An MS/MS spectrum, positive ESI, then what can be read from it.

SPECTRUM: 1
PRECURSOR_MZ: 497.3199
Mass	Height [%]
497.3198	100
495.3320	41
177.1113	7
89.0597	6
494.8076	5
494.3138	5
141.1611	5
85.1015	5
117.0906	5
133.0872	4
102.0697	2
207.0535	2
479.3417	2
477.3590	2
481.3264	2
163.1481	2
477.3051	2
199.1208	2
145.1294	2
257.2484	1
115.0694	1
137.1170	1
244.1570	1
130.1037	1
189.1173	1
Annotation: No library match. No formula scored well. Fragments with one fitting formula: 89.0597 C4H9O2+, 85.1015 C6H13+. Retention 6.5 min.
